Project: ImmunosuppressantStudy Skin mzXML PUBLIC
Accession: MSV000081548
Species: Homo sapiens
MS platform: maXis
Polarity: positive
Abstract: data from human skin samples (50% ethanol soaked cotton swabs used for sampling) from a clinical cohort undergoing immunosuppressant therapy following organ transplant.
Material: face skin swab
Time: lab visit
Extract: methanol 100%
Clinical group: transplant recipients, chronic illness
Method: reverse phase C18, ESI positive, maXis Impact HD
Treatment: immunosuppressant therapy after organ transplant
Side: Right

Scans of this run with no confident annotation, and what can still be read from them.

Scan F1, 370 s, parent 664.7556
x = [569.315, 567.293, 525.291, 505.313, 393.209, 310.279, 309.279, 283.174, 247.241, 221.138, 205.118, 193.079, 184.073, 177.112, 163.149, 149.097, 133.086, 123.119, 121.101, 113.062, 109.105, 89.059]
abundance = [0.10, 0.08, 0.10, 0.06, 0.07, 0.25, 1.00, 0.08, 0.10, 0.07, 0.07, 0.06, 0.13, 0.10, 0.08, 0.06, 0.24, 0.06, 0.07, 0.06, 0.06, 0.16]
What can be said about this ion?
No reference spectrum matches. No formula scored well. By mass alone: 149.097 C10H13O+, 121.101 C9H13+.

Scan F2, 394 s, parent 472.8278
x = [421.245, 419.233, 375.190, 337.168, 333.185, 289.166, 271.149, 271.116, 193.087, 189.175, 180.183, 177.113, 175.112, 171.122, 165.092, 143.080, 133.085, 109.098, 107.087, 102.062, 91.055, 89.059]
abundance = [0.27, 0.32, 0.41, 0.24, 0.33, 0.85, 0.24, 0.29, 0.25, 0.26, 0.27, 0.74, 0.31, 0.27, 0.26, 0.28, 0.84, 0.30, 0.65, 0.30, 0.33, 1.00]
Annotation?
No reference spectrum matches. No formula scored well. By mass alone: 165.092 C10H13O2+, 91.055 C7H7+, 89.059 C4H9O2+. Possible markers: 91.055 (benzyl or tropylium), 89.059 (polyethylene glycol unit).

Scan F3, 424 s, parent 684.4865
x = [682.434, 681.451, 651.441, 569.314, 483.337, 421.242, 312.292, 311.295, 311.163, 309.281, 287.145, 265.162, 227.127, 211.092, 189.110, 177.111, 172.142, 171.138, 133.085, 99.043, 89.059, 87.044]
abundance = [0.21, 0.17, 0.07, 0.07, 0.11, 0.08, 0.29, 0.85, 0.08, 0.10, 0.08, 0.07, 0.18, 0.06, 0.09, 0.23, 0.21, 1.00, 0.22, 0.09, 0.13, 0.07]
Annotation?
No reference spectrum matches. No formula scored well. By mass alone: 89.059 C4H9O2+, 87.044 C4H7O2+.
